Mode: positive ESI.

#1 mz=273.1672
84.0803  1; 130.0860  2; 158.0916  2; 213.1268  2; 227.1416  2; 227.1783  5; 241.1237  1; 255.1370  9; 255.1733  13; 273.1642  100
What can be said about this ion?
By mass alone: 158.0916 C6H12N3O2+, 84.0803 C5H10N+. No confident formula. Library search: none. It comes off at 0.8 min.

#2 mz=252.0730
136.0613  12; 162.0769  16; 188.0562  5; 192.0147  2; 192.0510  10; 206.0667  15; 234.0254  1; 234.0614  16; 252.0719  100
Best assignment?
[M+H]+ of C9H9N5O4; best candidate, uncertain: 2-(9H-purin-6-ylamino)butanedioic acid, O=C(O)CC(Nc1ncnc2[nH]cnc12)C(=O)O. Class: Carboxylic acids and derivatives. It comes off at 0.8 min.
Structure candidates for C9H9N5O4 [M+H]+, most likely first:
69% 2-(9H-purin-6-ylamino)butanedioic acid, O=C(O)CC(Nc1ncnc2[nH]cnc12)C(=O)O
31% something else
Peak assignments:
136.0613 C5H6N5+
162.0769 C7H8N5+ (loss of C2H2O4)
188.0562 C8H6N5O+ (loss of CH2O2 + H2O)
192.0510 C7H6N5O2+ (loss of C2H4O2)
206.0667 C8H8N5O2+ (loss of CH2O2)
234.0614 C9H8N5O3+ (loss of H2O)
252.0719 precursor

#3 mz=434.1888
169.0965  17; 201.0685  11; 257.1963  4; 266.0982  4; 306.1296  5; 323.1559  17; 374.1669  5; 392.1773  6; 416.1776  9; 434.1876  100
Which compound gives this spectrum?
Mass differences fit C2H2O to 392.1773, C2H4O2 to 374.1669. By mass alone: 169.0965 C8H13N2O2+. Formula candidates: C25H28N3O2S+ 0.25. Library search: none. It comes off at 0.7 min.

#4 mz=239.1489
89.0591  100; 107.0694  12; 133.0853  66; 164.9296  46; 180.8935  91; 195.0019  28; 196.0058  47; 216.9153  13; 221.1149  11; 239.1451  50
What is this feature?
By mass alone: 133.0853 C6H13O3+, 107.0694 C4H11O3+, 89.0591 C4H9O2+. Possible markers: 133.0853 (polyethylene glycol unit), 89.0591 (polyethylene glycol unit). No confident formula. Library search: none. It comes off at 0.6 min.

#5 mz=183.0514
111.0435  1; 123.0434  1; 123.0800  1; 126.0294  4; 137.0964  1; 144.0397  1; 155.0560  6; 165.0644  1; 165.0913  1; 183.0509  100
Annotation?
[M+H]+ of C6H6N4O3; best candidate, uncertain: 1-methyluric acid, Cn1c(=O)[nH]c2[nH]c(=O)[nH]c2c1=O. Class: Imidazopyrimidines. It comes off at 1.0 min.
Structure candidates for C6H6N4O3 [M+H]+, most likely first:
66% 1-methyluric acid, Cn1c(=O)[nH]c2[nH]c(=O)[nH]c2c1=O
4% 3,5,6,8-tetrahydro-1H-imidazo[4,5-d]diazepine-2,4,7-trione, O=C1Cc2[nH]c(=O)[nH]c2C(=O)NN1
30% something else
Peak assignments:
126.0294 C4H4N3O2+ (loss of C2H3NO)
144.0397 C4H6N3O3+ (loss of C2HN)
155.0560 C5H7N4O2+ (loss of CO)
183.0509 precursor

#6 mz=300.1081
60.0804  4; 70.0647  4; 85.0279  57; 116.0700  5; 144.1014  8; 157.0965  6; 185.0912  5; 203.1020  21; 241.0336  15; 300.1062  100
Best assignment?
Likely formula C13H17NO7 ([M+H]+, ion C13H18NO7+). It comes off at 0.9 min.
Structure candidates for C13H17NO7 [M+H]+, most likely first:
12% C[N+](C)(C)CC(CC(=O)[O-])OC(=O)c1ccc(C(=O)O)o1 (in silico)
6% C[N+](C)(C)CC(CC(=O)[O-])OC(=O)c1cocc1C(=O)O (in silico)
82% something else
Peak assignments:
60.0804 C3H10N+
70.0647 C4H8N+
85.0279 C4H5O2+
116.0700 C5H10NO2+
144.1014 C7H14NO2+
241.0336 C10H9O7+ (loss of C3H9N)
300.1062 precursor

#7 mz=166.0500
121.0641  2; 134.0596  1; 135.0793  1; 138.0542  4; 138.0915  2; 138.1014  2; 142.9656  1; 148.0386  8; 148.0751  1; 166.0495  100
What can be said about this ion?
Best ion formula, uncertain: C8H8NO3+. It comes off at 1.0 min.
Structure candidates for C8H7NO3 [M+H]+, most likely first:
6% Formylanthranilic acid, O=CNc1ccccc1C(=O)O
4% 2-Hydroxy-4H-benzo[1,4]oxazin-3-one, O=C1Nc2ccccc2OC1O
90% something else
Peak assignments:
138.0542 C7H8NO2+ (loss of CO)
148.0386 C8H6NO2+ (loss of H2O)
166.0495 precursor

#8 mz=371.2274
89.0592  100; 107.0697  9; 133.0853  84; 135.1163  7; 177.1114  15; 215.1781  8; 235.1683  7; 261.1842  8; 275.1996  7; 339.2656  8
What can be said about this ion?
Likely Octaethylene glycol, OCCOCCOCCOCCOCCOCCOCCOCCO or a close isomer (C16H34O9, [M+H]+). Class: Organooxygen compounds. It comes off at 0.5 min.
Structure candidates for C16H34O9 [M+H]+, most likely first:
44% Octaethylene glycol, OCCOCCOCCOCCOCCOCCOCCOCCO
56% something else
Peak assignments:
89.0592 C4H9O2+
107.0697 C4H11O3+
133.0853 C6H13O3+
135.1163 C10H15+
177.1114 C8H17O4+
235.1683 C15H23O2+

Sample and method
Source given for the study: environmental samples
Mass spectrometer: LTQ Orbitrap Elite
Preparation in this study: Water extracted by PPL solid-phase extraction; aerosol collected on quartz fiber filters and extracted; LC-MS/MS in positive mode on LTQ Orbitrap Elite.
Latitude and longitude as deposited: 32.55 N, 117.08 W
Setting: river water (Tijuana River)
Material: seawater or river water
Method: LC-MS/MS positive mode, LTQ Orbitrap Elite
Site: Tijuana River
Extract: PPL solid-phase extraction
Project: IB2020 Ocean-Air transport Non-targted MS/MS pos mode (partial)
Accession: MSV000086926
